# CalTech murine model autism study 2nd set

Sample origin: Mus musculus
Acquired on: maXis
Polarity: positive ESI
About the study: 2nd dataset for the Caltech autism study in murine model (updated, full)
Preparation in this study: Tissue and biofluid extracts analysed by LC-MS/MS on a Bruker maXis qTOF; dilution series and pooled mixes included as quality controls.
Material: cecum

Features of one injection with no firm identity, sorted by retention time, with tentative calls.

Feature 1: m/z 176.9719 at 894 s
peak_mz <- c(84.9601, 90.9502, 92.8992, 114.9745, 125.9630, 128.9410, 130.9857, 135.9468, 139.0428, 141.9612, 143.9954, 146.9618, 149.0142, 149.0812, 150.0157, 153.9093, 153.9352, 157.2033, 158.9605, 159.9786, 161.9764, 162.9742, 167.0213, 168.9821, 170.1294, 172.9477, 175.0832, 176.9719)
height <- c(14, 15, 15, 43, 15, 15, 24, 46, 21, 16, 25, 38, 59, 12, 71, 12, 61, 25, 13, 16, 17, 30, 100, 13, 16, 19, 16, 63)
Ion formula probably CH7O6P2+. Some main peaks are unassigned, so the spectrum may be mixed.

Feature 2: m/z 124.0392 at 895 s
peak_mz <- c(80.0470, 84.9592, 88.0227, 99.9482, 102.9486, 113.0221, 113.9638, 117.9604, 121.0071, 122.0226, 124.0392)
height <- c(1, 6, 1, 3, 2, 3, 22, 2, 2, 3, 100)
Reads as inorganic or metal-containing ion. (p = 0.80)

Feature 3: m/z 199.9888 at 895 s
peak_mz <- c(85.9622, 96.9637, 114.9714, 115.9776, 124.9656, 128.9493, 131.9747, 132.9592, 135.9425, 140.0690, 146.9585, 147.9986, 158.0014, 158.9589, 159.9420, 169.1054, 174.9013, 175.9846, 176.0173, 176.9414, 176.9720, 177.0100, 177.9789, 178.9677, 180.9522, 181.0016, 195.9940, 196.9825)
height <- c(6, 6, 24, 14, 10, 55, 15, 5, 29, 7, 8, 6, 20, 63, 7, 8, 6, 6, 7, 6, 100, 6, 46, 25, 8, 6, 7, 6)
Reads as inorganic or metal-containing ion. This scan alone may not settle the call. (p = 0.63)

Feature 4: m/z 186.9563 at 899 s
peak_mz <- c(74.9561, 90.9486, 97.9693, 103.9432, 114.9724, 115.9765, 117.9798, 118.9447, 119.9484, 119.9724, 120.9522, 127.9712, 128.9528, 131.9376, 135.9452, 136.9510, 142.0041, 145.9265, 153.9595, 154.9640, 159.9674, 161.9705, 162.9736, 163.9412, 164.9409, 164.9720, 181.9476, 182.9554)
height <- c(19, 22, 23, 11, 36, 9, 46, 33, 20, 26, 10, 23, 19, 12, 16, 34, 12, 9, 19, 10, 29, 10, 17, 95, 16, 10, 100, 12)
Reads as inorganic or metal-containing ion. (p = 0.80)
